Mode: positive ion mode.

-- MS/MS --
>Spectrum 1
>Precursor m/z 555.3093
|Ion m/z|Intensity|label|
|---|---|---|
|85.0277|26|C4H5O2+|
|119.0842|10|C9H11+|
|121.1020|12|C9H13+|
|122.0267|12|C3H8NO2S+|
|130.0485|28|C5H8NO3+|
|130.0875|40||
|144.1017|50|C7H14NO2+|
|147.1177|13|C11H15+|
|148.0946|11||
|161.1301|10||
|189.1644|29|C14H21+|
|191.1788|21|C14H23+|
|203.1773|14|C15H23+|
|215.0347|11|C12H7O4+|
|242.1393|11|C12H20NO4+|
|274.1099|59|C12H20NO4S+|
|275.1143|15||
|333.2020|29|C15H29N2O6+|
|335.2215|28||
|383.3262|10|C22H43N2O3+|
|394.2940|15|C23H40NO4+|
|555.3076|100|precursor|
Tentative composition C28H47N2O7S+. This scan alone may not settle the call. (p = 0.69). RT = 2.7 min

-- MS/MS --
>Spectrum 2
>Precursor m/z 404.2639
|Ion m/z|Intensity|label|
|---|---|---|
|81.0697|7|C6H9+|
|85.0284|7|C4H5O2+|
|95.0127|13|C5H3O2+|
|95.0850|19|C7H11+|
|97.1001|5|C7H13+|
|107.0864|4||
|109.1007|18|C8H13+|
|111.1170|5|C8H15+|
|113.0229|11|C5H5O3+|
|123.0070|4||
|123.1163|22|C9H15+|
|131.0345|9|C5H7O4+|
|137.1322|20|C10H17+|
|141.0180|100|C6H5O4+|
|142.0216|5||
|151.1494|5||
|159.0292|5|C6H7O5+|
|193.1967|11||
|194.1962|4||
|319.1590|4||
|337.1657|6||
|355.1797|4||
C20H38NO7+; most likely C20H34O7 as [M+NH4]+. No structure assigned. This scan alone may not settle the call. (p = 0.71). RT = 2.9 min.
Possible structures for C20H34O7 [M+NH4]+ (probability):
  CCCCCCCCCCCCCC(=O)OCC(O)C1OC(=O)C(O)=C1O, p=9%
  CCCCCCCCCCCCCC(=O)OCC(O)C1OC(=O)C(O)C1=O, p=4%
  CCCCCCCCCCCCOC1=C(O)C(C(O)COC(C)=O)OC1=O, p=4%
  not listed, p=83%

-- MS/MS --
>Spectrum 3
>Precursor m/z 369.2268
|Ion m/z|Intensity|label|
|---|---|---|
|85.0285|100|C4H5O2+|
|93.0715|27||
|95.0845|26|C7H11+|
|101.0253|32||
|107.0874|23||
|109.1018|59|C8H13+|
|121.0994|23||
|123.1177|57|C9H15+|
|130.0506|24||
|133.0996|34|C10H13+|
|135.0783|26||
|135.1169|22|C10H15+|
|137.1308|44|C10H17+|
|147.1164|32|C11H15+|
|149.1325|31|C11H17+|
|151.1483|37|C11H19+|
|175.1068|19||
|175.1492|24|C13H19+|
|189.1645|27|C14H21+|
|191.1777|30|C14H23+|
|193.1961|32|C14H25+|
|309.2058|21|C18H29O4+|
Tentative composition C20H33O6+. (p = 0.57). RT = 2.9 min

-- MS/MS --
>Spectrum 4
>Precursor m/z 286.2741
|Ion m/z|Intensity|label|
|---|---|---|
|80.0516|8||
|81.0686|11|C6H9+|
|91.0531|12|C7H7+|
|93.0682|24||
|95.0863|21|C7H11+|
|96.0820|11||
|98.0728|8||
|107.0846|19|C8H11+|
|109.1042|17||
|125.0022|9||
|137.1298|8||
|162.9444|10||
|184.0738|10||
|224.2365|11|C15H30N+|
|238.2534|72|C16H32N+|
|239.2519|18||
|248.2358|11||
|249.2378|9||
|250.2524|70|C17H32N+|
|251.2541|15||
|268.2614|100|C17H34NO+|
|269.2661|35||
C17H36NO2+; most likely C17H35NO2 as [M+H]+. No structure assigned. (p = 0.77). RT = 3.1 min

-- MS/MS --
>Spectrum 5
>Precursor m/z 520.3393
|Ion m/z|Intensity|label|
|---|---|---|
|86.0963|3||
|95.0862|1||
|104.1070|19|C5H14NO+|
|125.0002|8|C2H6O4P+|
|146.9823|16||
|164.9929|1||
|166.0616|1||
|184.0737|100||
|185.0764|5||
|186.0769|1||
|258.1097|2||
|313.2729|14|C19H37O3+|
|314.2761|4||
|337.2727|2||
|459.2473|6||
|460.2524|2||
|502.3262|4||
|518.3224|2||
|520.3381|8|precursor|
Tentatively the lipid LPC 18:2 (C26H50NO7P, [M+H]+). (p = 0.54). RT = 3.5 min

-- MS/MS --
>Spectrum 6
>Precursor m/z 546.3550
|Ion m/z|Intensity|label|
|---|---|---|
|86.0975|3||
|104.1069|18|C5H14NO+|
|105.1073|3||
|107.0842|2||
|112.1142|2||
|121.1022|2||
|124.9998|9|C2H6O4P+|
|146.9816|21||
|147.9854|2||
|164.9942|2||
|184.0735|100|C5H15NO4P+|
|185.0771|7||
|258.1093|3||
|339.2869|13|C21H39O3+|
|340.2904|2||
|361.2627|2||
|363.2860|3||
|485.2637|7||
|486.2642|2||
|528.3439|3||
|544.3392|5||
|546.3521|6|precursor|
Probably LPC 20:3, C28H52NO7P, as [M+H]+. (p = 0.71). RT = 3.6 min

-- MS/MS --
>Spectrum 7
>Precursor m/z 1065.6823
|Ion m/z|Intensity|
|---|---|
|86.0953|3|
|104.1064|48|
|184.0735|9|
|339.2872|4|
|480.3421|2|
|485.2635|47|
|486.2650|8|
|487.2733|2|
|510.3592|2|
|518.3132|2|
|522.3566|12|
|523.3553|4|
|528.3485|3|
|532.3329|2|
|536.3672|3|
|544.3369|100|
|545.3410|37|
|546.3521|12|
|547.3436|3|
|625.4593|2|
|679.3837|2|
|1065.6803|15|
Ion formula C52H104N2NaO14P2+; adduct and structure open. Much of the strong signal is not assigned to this ion. RT = 3.8 min

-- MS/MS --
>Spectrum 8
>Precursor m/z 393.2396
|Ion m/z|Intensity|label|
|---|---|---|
|81.0697|8|C6H9+|
|86.0976|7||
|95.0873|24||
|98.9847|52|H4O4P+|
|106.0563|10||
|109.0985|15||
|116.9939|7||
|125.0022|7||
|126.0195|8||
|127.1106|7|C8H15O+|
|136.9316|9||
|149.0276|8||
|155.0093|100|C3H8O5P+|
|156.0141|15||
|159.1011|7|C8H15O3+|
|161.0411|7||
|165.1533|7||
|180.9668|7||
|238.1223|7||
|260.8770|7||
|273.2260|8||
|350.1273|7||
C19H38O6P+; most likely C19H37O6P as [M+H]+. No structure assigned. This scan alone may not settle the call. (p = 0.72). RT = 4.1 min.
Possible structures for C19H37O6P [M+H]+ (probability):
  CPA(16:0/0:0), CCCCCCCCCCCCCCCC(=O)OCC1COP(=O)(O)O1, p=30%
  not listed, p=70%

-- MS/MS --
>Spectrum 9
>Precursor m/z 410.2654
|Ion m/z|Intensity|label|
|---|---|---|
|85.0917|7||
|95.0799|8||
|97.0991|8||
|98.9839|30|H4O4P+|
|109.1016|27|C8H13+|
|125.1301|7||
|130.0891|8||
|131.0859|7|C10H11+|
|150.0992|9||
|154.9789|15||
|155.0107|100|C3H8O5P+|
|156.0091|8||
|169.0298|7||
|173.0221|8||
|178.1198|8||
|184.0741|8||
|240.2381|7||
|246.9951|10||
|312.2882|14|C19H38NO2+|
|346.9634|9||
|393.2383|8|C19H38O6P+|
|398.7027|7||
Tentative composition C19H41NO6P+. (p = 0.80). RT = 4.1 min.
Possible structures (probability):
  CPA(16:0/0:0), CCCCCCCCCCCCCCCC(=O)OCC1COP(=O)(O)O1 as [M+NH4]+, p=23%
  CCCCCCCCCCCCCCCC(=O)NCC(O)COP(=O)(O)O as [M+H]+, p=5%
  not listed, p=72%

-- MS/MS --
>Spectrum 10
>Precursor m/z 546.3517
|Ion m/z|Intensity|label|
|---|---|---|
|86.0988|4||
|89.0606|6||
|97.1019|5|C7H13+|
|99.0792|5|C6H11O+|
|104.1070|21|C5H14NO+|
|124.9977|11||
|146.9818|100|C2H5NaO4P+|
|164.9931|10||
|184.0738|43||
|185.0785|5||
|240.1028|5||
|267.2670|8|C18H35O+|
|285.2759|6|C18H37O2+|
|341.3039|70|C21H41O3+|
|342.3076|13||
|461.2645|10|C21H43NaO7P+|
|485.2662|5||
|486.2735|5||
|487.2767|53|C23H45NaO7P+|
|488.2802|17||
|489.2762|7||
|546.3521|13|precursor|
Probably LPC 18:0, C26H54NO7P, as [M+Na]+. (p = 0.75). RT = 4.1 min

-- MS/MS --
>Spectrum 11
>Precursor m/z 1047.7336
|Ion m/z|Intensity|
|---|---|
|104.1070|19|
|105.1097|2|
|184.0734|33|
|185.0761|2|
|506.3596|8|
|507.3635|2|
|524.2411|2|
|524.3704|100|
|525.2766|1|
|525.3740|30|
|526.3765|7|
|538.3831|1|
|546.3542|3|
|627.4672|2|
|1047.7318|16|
Ion formula C52H109N2O14P2+; adduct and structure open. Much of the strong signal is not assigned to this ion. RT = 4.2 min

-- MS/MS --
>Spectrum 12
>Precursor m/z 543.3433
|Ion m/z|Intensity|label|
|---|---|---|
|86.0967|5|C5H12N+|
|95.0853|1||
|104.1063|41|C5H14NO+|
|105.1090|2||
|125.0001|1||
|146.9814|28||
|164.9902|3||
|176.9907|1||
|184.0734|2||
|216.9768|2||
|240.0955|2||
|341.3040|24|C21H41O3+|
|342.3072|3||
|443.2524|3||
|487.2789|100|C20H44N2O9P+|
|487.3606|1||
|488.2817|17||
|506.2926|2||
|506.3586|3||
|507.3627|2||
|513.8066|1||
|543.3451|2|precursor|
Tentatively the lipid LPS 18:0 (C24H48NO9P, [M+NH4]+). This ion alone may not settle the call. (p = 0.57). RT = 4.3 min

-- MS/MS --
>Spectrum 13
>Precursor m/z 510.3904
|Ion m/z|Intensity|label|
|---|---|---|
|86.0966|18|C5H12N+|
|104.1061|76|C5H14NO+|
|105.1157|5||
|123.1142|4||
|124.9999|24|C2H6O4P+|
|136.0445|7||
|167.9779|4||
|169.2035|4||
|174.0650|4||
|181.0263|18|C5H10O5P+|
|182.0294|5||
|184.0733|100|C5H15NO4P+|
|185.0771|10||
|226.9304|5||
|237.0896|5||
|240.0949|5||
|359.2369|4||
|367.3194|7|C23H43O3+|
|492.3776|5|C26H55NO5P+|
|507.3334|4||
|508.3783|6||
|510.3903|33|precursor|
Probably LPC O-18:0, C26H56NO6P, as [M+H]+. (p = 0.72). RT = 4.5 min

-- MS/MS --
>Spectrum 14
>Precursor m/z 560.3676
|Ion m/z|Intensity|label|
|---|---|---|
|86.0643|5||
|97.1030|4||
|104.1070|39|C5H14NO+|
|105.1125|8||
|125.0044|4||
|146.9810|27|C2H5NaO4P+|
|154.1047|4||
|159.1187|4||
|164.9942|14||
|184.0672|9||
|221.0198|5||
|285.0262|4||
|334.3098|4||
|355.3219|28|C22H43O3+|
|356.3223|4||
|377.2929|4||
|380.2760|4|C20H39NNaO4+|
|457.2730|5||
|501.2936|100|C24H47NaO7P+|
|502.2982|27||
|503.3036|12||
|560.3708|8|precursor|
Tentatively the lipid LPC 19:0 (C27H56NO7P, [M+Na]+). (p = 0.54). RT = 4.6 min

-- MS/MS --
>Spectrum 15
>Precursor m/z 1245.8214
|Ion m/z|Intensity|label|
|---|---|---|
|104.1074|5||
|141.0167|8|C6H5O4+|
|159.0273|6|C6H7O5+|
|165.0904|100|C10H13O2+|
|166.0037|4||
|166.0950|17||
|179.1055|7|C11H15O2+|
|186.0781|11||
|187.0908|4||
|204.0884|12||
|341.1197|6|C16H21O8+|
|366.0665|5||
|366.1414|11||
|429.3731|40|C29H49O2+|
|430.3735|13||
|431.3810|5||
|538.3952|8||
|560.3641|8||
|667.3526|5||
|667.3944|5||
|728.5720|4||
|790.5373|4||
Tentative composition C70H117O18+. (p = 0.77). RT = 4.7 min

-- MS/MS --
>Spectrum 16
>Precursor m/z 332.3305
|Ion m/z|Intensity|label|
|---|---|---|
|90.9802|8||
|91.0541|74|C7H7+|
|104.0601|10||
|117.0682|8||
|119.0848|14|C9H11+|
|124.0911|9||
|184.1039|8||
|213.2390|8||
|225.0443|9||
|227.0803|8||
|240.2684|100|C16H34N+|
|241.2719|20||
|257.9424|9||
|282.3118|9||
|312.3268|13||
|332.3286|52|precursor|
Likely Benzyl-dimethyl-tetradecylammonium, CCCCCCCCCCCCCC[N+](C)(C)Cc1ccccc1 or a close isomer (C23H42N, [M]+). Class: Benzene and substituted derivatives. This scan alone may not settle the call. (p = 0.90). RT = 4.8 min.
Possible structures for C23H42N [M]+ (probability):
  Benzyl-dimethyl-tetradecylammonium, CCCCCCCCCCCCCC[N+](C)(C)Cc1ccccc1, p=90%
  not listed, p=10%

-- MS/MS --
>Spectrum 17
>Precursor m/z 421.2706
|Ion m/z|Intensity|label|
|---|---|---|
|80.9712|6||
|81.0694|5|C6H9+|
|83.0867|5||
|95.0847|10|C7H11+|
|97.1010|6|C7H13+|
|98.9836|49|H4O4P+|
|109.1021|15|C8H13+|
|111.1161|6|C8H15+|
|123.0447|12|C7H7O2+|
|123.1193|7||
|132.0087|6||
|136.0758|39||
|137.0819|9||
|147.0436|9|C9H7O2+|
|155.0111|100||
|157.0157|6||
|163.0133|7||
|165.0552|24|C9H9O3+|
|182.0815|6||
|183.1003|7|C10H15O3+|
|185.0807|7||
|367.1868|6||
C21H42O6P+; most likely C21H41O6P as [M+H]+. No structure assigned. This scan alone may not settle the call. (p = 0.71). RT = 5.0 min

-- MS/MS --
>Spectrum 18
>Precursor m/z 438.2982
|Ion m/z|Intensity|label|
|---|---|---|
|81.0716|7||
|86.0954|6|C5H12N+|
|93.0637|5||
|94.0738|6||
|95.0653|7||
|95.0853|6|C7H11+|
|98.9630|9||
|98.9844|47|H4O4P+|
|100.9933|6||
|101.0614|5||
|102.0930|5||
|109.1015|16|C8H13+|
|111.1172|6|C8H15+|
|116.9979|6||
|123.1156|6|C9H15+|
|131.0153|5||
|155.0097|100|C3H8O5P+|
|207.2143|5||
|267.2654|15|C18H35O+|
|283.2692|9||
|340.3216|10|C21H42NO2+|
|421.2606|6||
Tentative composition C21H45NO6P+. (p = 0.80). RT = 5.0 min

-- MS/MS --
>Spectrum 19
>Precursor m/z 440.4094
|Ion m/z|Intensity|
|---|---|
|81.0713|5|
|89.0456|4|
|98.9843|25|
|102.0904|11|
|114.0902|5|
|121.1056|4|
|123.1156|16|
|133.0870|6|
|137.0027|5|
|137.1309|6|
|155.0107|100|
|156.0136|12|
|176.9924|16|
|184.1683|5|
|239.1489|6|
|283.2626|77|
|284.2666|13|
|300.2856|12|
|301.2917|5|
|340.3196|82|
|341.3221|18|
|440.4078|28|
C27H54NO3+; most likely C27H53NO3 as [M+H]+. No structure assigned. RT = 5.0 min

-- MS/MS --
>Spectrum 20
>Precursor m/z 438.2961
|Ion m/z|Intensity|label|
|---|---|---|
|84.0807|5|C5H10N+|
|95.0852|9|C7H11+|
|98.9835|38|H4O4P+|
|99.0455|6||
|100.9893|6||
|102.0901|22|C5H12NO+|
|109.0997|12|C8H13+|
|111.1171|9|C8H15+|
|128.1073|8|C7H14NO+|
|137.1275|5||
|146.0669|7||
|155.0105|100|C3H8O5P+|
|179.1471|5||
|184.1714|8||
|188.0739|7||
|282.2928|5||
|283.2632|83|C18H35O2+|
|284.2680|14||
|300.2897|20|C18H38NO2+|
|301.2880|7||
|340.3197|87|C21H42NO2+|
|341.3263|13||
C21H45NO6P+; most likely C21H44NO6P as [M+H]+. No structure assigned. This scan alone may not settle the call. (p = 0.71). RT = 5.1 min

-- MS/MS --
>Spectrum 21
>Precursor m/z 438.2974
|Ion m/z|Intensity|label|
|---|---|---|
|81.0705|5|C6H9+|
|85.0971|5||
|95.0846|9|C7H11+|
|96.0911|5||
|98.9827|27|H4O4P+|
|102.0907|12|C5H12NO+|
|116.9948|6||
|123.1168|9|C9H15+|
|137.1344|9||
|155.0100|100|C3H8O5P+|
|156.9981|7||
|203.0094|6||
|250.2615|5||
|267.2703|7||
|275.0624|6||
|283.2609|47|C18H35O2+|
|284.2651|7||
|333.3273|6||
|340.3204|29|C21H42NO2+|
|341.3272|12||
|419.1374|5||
|421.2661|5||
C21H45NO6P+; most likely C21H44NO6P as [M+H]+. No structure assigned. This scan alone may not settle the call. (p = 0.73). RT = 5.1 min

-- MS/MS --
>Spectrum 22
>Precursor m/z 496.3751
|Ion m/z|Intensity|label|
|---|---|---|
|98.9838|17|H4O4P+|
|104.1072|9|C5H14NO+|
|105.1089|8||
|107.0901|10||
|121.0947|8||
|124.9996|10|C2H6O4P+|
|135.0437|9|C8H7O2+|
|155.0034|12||
|160.0394|8||
|174.1450|9||
|184.0730|100|C5H15NO4P+|
|185.0778|9||
|199.0203|8||
|303.1844|11||
|322.3479|18|C22H44N+|
|340.3521|9||
|381.7725|8||
|397.3995|8||
|427.2898|8||
|453.3364|10|C23H50O6P+|
|477.3345|9||
|479.4774|8||
C25H55NO6P+; most likely C25H54NO6P as [M+H]+. No structure assigned. (p = 0.79). RT = 5.2 min.
Possible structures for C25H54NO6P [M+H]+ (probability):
  1-O-hexadecyl-2-C-methyl-3-phosphatidylcholine, CCCCCCCCCCCCCCCCOCC(C)(O)COP(=O)([O-])OCC[N+](C)(C)C, p=16%
  not listed, p=84%

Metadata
Organism or sample type: Mus musculus
MS platform: impact
Material: feces
Genotype: ApoE knockout
Study: ApoE-Knockout Mice Hypoxia Antibiotics
